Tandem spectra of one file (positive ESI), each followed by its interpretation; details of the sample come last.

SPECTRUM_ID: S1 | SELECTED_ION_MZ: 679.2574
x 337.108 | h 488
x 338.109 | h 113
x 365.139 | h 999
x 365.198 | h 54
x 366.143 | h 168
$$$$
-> Tentative formulas, best first: C33H43O15+, score 0.29; C31H44NaO15+, score 0.08. RT = 251 s

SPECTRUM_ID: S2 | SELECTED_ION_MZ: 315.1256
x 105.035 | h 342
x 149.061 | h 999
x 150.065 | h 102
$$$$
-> [M+H]+ of C18H18O5; probably Diethylene glycol dibenzoate, O=C(OCCOCCOC(=O)c1ccccc1)c1ccccc1 or a near isomer. RT = 258 s.
Structure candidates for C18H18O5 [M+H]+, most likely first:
- Diethylene glycol dibenzoate, O=C(OCCOCCOC(=O)c1ccccc1)c1ccccc1: 48%
- none of these: 52%
Annotated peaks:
- m/z 105.035 C7H5O+
- m/z 149.061 C9H9O2+

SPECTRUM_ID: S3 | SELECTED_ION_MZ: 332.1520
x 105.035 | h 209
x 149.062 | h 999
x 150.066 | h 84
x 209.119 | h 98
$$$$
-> Likely Diethylene glycol dibenzoate, O=C(OCCOCCOC(=O)c1ccccc1)c1ccccc1 (C18H18O5, [M+NH4]+). Likely class: Benzene and substituted derivatives. A better scan would help confirm this. RT = 258 s.
Structure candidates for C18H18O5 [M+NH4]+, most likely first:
- Diethylene glycol dibenzoate, O=C(OCCOCCOC(=O)c1ccccc1)c1ccccc1: 85%
- none of these: 15%
Annotated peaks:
- m/z 105.035 C7H5O+ benzoyl
- m/z 149.062 C9H9O2+ (*CCOC(=O)c1ccccc1)
- m/z 209.119 C12H17O3+

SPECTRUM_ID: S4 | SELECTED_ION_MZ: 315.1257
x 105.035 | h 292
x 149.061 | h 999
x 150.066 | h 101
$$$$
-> [M+H]+ of C18H18O5; probably Diethylene glycol dibenzoate, O=C(OCCOCCOC(=O)c1ccccc1)c1ccccc1 or a near isomer. RT = 262 s.
Structure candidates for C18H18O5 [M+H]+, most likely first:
- Diethylene glycol dibenzoate, O=C(OCCOCCOC(=O)c1ccccc1)c1ccccc1: 48%
- none of these: 52%
Annotated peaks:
- m/z 105.035 C7H5O+
- m/z 149.061 C9H9O2+

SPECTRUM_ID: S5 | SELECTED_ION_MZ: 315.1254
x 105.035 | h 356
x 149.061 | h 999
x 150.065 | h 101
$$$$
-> [M+H]+ of C18H18O5; probably Diethylene glycol dibenzoate, O=C(OCCOCCOC(=O)c1ccccc1)c1ccccc1 or a near isomer. RT = 263 s.
Structure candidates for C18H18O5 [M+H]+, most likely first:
- Diethylene glycol dibenzoate, O=C(OCCOCCOC(=O)c1ccccc1)c1ccccc1: 48%
- none of these: 52%
Annotated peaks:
- m/z 105.035 C7H5O+
- m/z 149.061 C9H9O2+

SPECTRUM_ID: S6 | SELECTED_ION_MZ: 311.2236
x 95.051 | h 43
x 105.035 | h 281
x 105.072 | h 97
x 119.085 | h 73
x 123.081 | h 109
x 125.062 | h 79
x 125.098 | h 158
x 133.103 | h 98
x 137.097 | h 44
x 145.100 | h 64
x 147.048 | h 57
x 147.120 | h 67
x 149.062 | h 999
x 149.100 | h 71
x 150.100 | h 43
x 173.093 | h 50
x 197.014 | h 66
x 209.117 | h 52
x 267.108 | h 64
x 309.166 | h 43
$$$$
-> Tentative composition C18H31O4+. RT = 265 s.
Annotated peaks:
- m/z 95.051 C6H7O+
- m/z 105.035 C7H5O+
- m/z 105.072 C8H9+
- m/z 119.085 C9H11+
- m/z 123.081 C8H11O+
- m/z 125.098 C8H13O+
- m/z 133.103 C10H13+
- m/z 137.097 C9H13O+
- m/z 145.100 C11H13+
- m/z 149.062 C9H9O2+
- m/z 209.117 C12H17O3+

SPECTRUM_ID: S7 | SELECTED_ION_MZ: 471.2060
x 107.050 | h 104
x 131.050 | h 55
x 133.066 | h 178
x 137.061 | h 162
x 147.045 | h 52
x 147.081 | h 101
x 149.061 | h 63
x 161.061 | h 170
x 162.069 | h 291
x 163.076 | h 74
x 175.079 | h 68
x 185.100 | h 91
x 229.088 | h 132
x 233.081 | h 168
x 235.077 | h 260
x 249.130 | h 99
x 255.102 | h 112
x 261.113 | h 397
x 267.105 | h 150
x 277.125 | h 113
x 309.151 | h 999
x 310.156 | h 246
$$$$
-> Tentative composition C26H31O8+. A better scan would help confirm this. RT = 266 s.
Annotated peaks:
- m/z 107.050 C7H7O+
- m/z 131.050 C9H7O+
- m/z 133.066 C9H9O+
- m/z 137.061 C8H9O2+
- m/z 147.045 C9H7O2+
- m/z 147.081 C10H11O+
- m/z 149.061 C9H9O2+
- m/z 161.061 C10H9O2+
- m/z 163.076 C10H11O2+
- m/z 229.088 C14H13O3+
- m/z 233.081 C13H13O4+
- m/z 235.077 C16H11O2+
- m/z 249.130 C18H17O+
- m/z 255.102 C16H15O3+
- m/z 261.113 C15H17O4+
- m/z 309.151 C20H21O3+

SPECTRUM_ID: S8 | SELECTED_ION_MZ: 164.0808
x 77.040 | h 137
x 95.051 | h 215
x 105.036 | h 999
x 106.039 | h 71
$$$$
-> Tentative composition C10H11O2+. What was isolated is the M+1 isotope of that ion. RT = 273 s

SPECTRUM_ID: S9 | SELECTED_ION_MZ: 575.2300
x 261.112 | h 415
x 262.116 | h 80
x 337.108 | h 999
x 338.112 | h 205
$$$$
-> Tentative composition C31H36NaO9+. RT = 274 s

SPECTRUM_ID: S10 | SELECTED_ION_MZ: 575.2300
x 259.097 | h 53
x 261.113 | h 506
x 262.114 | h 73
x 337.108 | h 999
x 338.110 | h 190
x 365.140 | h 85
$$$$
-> Tentative composition C31H36NaO9+. RT = 285 s

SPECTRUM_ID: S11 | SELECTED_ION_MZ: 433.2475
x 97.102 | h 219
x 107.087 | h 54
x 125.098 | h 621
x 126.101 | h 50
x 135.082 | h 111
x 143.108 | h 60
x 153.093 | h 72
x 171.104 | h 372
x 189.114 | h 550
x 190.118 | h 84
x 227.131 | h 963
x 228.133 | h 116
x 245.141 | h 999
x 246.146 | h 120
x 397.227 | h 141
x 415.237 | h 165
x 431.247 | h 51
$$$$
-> Probably not a sample metabolite as such: magnesium adduct ion, MgC18H39N3O5S+. RT = 288 s

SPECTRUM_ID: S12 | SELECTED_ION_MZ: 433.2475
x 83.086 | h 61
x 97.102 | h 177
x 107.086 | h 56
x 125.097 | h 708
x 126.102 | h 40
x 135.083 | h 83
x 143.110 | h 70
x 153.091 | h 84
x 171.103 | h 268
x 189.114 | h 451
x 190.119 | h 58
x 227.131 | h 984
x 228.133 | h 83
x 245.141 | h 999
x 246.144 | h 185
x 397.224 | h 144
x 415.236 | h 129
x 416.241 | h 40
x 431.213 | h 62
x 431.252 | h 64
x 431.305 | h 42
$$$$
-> Probably not a sample metabolite as such: magnesium adduct ion, MgC18H39N3O5S+. RT = 289 s

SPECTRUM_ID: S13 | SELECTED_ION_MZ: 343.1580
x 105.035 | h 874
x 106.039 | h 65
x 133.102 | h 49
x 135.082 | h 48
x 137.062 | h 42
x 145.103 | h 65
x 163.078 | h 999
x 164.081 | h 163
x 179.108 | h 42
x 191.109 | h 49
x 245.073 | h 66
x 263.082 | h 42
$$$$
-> [M+H]+ of C20H22O5; best candidate, uncertain: Di(propylene glycol) dibenzoate, CC(COCC(C)OC(=O)c1ccccc1)OC(=O)c1ccccc1. RT = 291 s.
Structure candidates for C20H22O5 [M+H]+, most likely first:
- Di(propylene glycol) dibenzoate, CC(COCC(C)OC(=O)c1ccccc1)OC(=O)c1ccccc1: 60%
- 2-(2-benzoyloxypropoxy)propyl benzoate, CC(COC(=O)c1ccccc1)OCC(C)OC(=O)c1ccccc1: 11%
- 3-(3-benzoyloxypropoxy)propyl benzoate, O=C(OCCCOCCCOC(=O)c1ccccc1)c1ccccc1: 10%
- 2-(1-benzoyloxypropan-2-yloxy)propyl benzoate, CC(COC(=O)c1ccccc1)OC(C)COC(=O)c1ccccc1: 9%
- none of these: 10%
Annotated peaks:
- m/z 105.035 C7H5O+
- m/z 133.102 C10H13+
- m/z 135.082 C9H11O+
- m/z 145.103 C11H13+
- m/z 163.078 C10H11O2+
- m/z 179.108 C11H15O2+
- m/z 191.109 C12H15O2+

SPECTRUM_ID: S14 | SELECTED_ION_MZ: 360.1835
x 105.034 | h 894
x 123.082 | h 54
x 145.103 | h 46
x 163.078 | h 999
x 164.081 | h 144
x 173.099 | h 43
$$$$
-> Composition C20H26NO5+; not identified further. A better scan would help confirm this. Some main peaks are unassigned, so the spectrum may be mixed. RT = 291 s

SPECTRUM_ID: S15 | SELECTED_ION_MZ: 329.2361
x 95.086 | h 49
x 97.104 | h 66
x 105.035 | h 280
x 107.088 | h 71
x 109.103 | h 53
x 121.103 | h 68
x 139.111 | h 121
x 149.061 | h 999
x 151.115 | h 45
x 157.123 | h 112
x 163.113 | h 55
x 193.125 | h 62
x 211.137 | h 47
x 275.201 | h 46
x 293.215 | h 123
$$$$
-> A weak lead: FA 18:2;O3, C18H32O5, [M+H]+. RT = 296 s.
Annotated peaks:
- m/z 95.086 C7H11+
- m/z 105.035 C7H5O+
- m/z 109.103 C8H13+
- m/z 121.103 C9H13+
- m/z 139.111 C9H15O+
- m/z 149.061 C9H9O2+
- m/z 157.123 C9H17O2+
- m/z 163.113 C11H15O+
- m/z 275.201 C18H27O2+ (loss of 3 H2O)

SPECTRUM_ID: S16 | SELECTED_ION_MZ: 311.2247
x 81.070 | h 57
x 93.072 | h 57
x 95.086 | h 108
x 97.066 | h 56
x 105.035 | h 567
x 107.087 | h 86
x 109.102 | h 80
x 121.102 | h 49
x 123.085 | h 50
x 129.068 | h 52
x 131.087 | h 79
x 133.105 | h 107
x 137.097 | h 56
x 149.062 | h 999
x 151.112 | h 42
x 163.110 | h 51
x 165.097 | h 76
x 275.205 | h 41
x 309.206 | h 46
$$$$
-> Likely formula C18H30O4 ([M+H]+, ion C18H31O4+). RT = 310 s.
Annotated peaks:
- m/z 81.070 C6H9+
- m/z 95.086 C7H11+
- m/z 97.066 C6H9O+
- m/z 105.035 C7H5O+
- m/z 107.087 C8H11+
- m/z 109.102 C8H13+
- m/z 121.102 C9H13+
- m/z 131.087 C10H11+
- m/z 137.097 C9H13O+
- m/z 149.062 C9H9O2+
- m/z 151.112 C10H15O+

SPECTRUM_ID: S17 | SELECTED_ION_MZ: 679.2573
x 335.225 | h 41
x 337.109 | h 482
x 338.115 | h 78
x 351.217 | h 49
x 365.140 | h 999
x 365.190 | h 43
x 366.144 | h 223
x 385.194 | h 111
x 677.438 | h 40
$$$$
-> Tentative formulas, best first: C40H39O10+, score 0.09. RT = 332 s

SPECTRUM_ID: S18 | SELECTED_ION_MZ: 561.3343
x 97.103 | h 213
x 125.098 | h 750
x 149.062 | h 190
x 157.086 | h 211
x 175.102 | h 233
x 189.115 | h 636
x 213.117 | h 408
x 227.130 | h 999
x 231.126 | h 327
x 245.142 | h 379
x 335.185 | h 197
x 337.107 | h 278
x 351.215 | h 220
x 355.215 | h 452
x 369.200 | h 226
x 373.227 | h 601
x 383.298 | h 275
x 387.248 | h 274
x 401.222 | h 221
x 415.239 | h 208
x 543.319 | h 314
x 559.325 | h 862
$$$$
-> Tentative composition C28H49O11+. A better scan would help confirm this. RT = 333 s

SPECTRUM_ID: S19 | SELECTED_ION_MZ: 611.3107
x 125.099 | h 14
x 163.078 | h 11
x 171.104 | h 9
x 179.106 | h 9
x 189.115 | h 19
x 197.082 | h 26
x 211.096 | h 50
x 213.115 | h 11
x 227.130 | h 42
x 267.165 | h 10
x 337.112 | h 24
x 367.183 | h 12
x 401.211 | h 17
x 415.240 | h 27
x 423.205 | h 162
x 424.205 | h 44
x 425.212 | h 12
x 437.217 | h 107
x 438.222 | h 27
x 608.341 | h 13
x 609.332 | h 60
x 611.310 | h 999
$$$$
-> Tentative composition C29H48NaO12+. RT = 337 s.
Annotated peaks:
- m/z 197.082 C10H13O4+
- m/z 213.115 C11H17O4+
- m/z 227.130 C12H19O4+
- m/z 401.211 C18H34NaO8+
- m/z 423.205 C22H31O8+
- m/z 611.310 precursor

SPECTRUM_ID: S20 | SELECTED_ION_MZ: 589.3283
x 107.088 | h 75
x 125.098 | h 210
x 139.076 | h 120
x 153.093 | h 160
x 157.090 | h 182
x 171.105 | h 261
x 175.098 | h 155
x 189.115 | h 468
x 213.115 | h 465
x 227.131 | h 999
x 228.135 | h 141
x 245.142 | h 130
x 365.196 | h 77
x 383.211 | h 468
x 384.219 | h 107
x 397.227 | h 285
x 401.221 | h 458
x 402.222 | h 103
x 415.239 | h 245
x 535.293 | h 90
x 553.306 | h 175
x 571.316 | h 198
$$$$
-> Tentative composition C29H49O12+. This ion alone may not settle the call. RT = 338 s

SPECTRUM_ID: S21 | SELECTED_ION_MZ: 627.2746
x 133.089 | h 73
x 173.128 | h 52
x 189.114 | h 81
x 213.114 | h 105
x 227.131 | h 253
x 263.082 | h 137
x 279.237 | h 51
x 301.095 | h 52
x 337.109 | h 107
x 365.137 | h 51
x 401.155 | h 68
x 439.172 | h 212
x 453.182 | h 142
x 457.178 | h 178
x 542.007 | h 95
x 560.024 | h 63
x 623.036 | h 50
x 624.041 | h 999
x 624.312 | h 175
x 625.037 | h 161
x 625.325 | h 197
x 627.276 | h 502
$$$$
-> Tentative composition C29H48KO12+. This ion alone may not settle the call. Some main peaks are unassigned, so the spectrum may be mixed. RT = 339 s

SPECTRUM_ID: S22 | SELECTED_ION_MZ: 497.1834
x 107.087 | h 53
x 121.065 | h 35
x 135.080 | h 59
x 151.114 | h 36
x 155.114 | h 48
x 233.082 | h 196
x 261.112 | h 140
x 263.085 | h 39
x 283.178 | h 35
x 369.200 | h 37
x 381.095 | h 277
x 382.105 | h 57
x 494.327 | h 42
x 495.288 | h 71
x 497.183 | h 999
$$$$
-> Likely formula C25H30O9 ([M+Na]+, ion C25H30NaO9+). A better scan would help confirm this. RT = 340 s.
Annotated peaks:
- m/z 107.087 C8H11+
- m/z 121.065 C8H9O+
- m/z 233.082 C13H13O4+
- m/z 381.095 C19H18NaO7+
- m/z 497.183 precursor

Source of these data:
Source: Homo sapiens
Instrument: maXis
Preparation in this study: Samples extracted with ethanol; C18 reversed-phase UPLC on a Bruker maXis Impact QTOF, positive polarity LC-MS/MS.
Run details: method: C18 RP-UPLC maXis Impact positive mode; material: skin swab; clinical group: healthy late preterm infant
Keywords: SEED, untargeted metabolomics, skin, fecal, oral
